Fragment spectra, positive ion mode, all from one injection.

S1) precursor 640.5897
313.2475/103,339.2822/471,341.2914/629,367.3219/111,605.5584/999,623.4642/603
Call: Ion formula C39H78NO5+; adduct and structure open. Elutes at 24.4 min.

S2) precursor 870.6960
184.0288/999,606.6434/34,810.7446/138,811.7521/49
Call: Best ion formula, uncertain: C50H97NO8P+. This scan alone may not settle the call. (p = 0.72). Elutes at 24.4 min.
Annotated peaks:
- 184.0288 = C8H9O3P+•

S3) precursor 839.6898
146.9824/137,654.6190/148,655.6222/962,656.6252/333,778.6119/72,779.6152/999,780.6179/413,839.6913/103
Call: Best ion formula, uncertain: C47H95N2NaO6P+. The selected precursor is its M+2 isotope peak. (p = 0.74). Elutes at 24.4 min.

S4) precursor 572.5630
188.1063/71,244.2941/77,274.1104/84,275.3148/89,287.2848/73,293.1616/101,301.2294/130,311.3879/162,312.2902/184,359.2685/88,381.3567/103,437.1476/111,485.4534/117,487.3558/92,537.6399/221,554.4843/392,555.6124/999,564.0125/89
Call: Best ion formula, uncertain: C35H74NO4+. This scan alone may not settle the call. Elutes at 24.5 min.

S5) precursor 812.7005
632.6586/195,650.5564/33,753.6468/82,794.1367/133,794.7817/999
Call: Ion formula C48H94NO8+; adduct and structure open. This scan alone may not settle the call. Some main peaks are unassigned, so the spectrum may be mixed. Elutes at 24.5 min.

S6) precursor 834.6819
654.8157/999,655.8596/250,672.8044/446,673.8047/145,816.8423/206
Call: Ion formula C48H93NNaO8+; adduct and structure open. Another ion of the same compound would help confirm this. Elutes at 24.5 min.

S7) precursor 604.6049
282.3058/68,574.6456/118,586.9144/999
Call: Ion formula C40H78NO2+; adduct and structure open. This scan alone may not settle the call. Some main peaks are unassigned, so the spectrum may be mixed. Elutes at 24.6 min.

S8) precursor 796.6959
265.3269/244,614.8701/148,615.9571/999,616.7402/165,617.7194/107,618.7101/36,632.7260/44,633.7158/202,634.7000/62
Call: Best ion formula, uncertain: C48H92NO7+. The selected precursor is its M+2 isotope peak. Elutes at 24.6 min.

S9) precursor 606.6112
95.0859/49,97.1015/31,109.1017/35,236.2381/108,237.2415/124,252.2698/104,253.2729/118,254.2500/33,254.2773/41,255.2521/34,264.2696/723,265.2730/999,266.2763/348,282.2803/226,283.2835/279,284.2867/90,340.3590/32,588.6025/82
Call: Best ion formula, uncertain: C40H78NO2+. The selected precursor is its M+2 isotope peak. Elutes at 24.7 min.

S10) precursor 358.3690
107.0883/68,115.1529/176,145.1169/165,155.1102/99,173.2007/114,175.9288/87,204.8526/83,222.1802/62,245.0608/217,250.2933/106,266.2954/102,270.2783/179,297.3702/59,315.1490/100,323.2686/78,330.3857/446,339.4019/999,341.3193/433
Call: Best ion formula, uncertain: C22H48NO2+. Some main peaks are unassigned, so the spectrum may be mixed. Elutes at 24.7 min.

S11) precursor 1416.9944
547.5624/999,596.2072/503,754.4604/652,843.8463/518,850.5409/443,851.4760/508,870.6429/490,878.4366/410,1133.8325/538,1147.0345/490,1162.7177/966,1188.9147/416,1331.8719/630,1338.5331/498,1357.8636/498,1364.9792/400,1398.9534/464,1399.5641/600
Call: Best ion formula, uncertain: C77H144NO17P2+. Some main peaks are unassigned, so the spectrum may be mixed. Elutes at 24.7 min.

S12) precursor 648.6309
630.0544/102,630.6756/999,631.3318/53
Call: Ion formula C42H82NO3+; adduct and structure open. This scan alone may not settle the call. Some main peaks are unassigned, so the spectrum may be mixed. Elutes at 24.7 min.

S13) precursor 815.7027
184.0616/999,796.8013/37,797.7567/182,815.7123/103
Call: Best ion formula, uncertain: C47H96N2O6P+. This scan alone may not settle the call. Elutes at 24.7 min.

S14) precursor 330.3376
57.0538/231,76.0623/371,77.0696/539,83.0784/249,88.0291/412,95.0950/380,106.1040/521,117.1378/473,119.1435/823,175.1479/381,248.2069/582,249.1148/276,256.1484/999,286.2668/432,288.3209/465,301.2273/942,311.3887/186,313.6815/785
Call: Best ion formula, uncertain: C20H44NO2+. Some main peaks are unassigned, so the spectrum may be mixed. Elutes at 24.8 min.

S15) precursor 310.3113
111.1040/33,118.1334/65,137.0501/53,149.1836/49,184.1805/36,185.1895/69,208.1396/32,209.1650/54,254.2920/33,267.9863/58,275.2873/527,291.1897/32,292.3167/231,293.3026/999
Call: Best ion formula, uncertain: C20H40NO+. This scan alone may not settle the call. Some main peaks are unassigned, so the spectrum may be mixed. Elutes at 24.8 min.

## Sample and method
Source: Homo sapiens
MS platform: LTQ Orbitrap Velos
This injection: strain: HEK293T; material: cells; time: 48 h; treatment: viral protein orf7b plasmid
Data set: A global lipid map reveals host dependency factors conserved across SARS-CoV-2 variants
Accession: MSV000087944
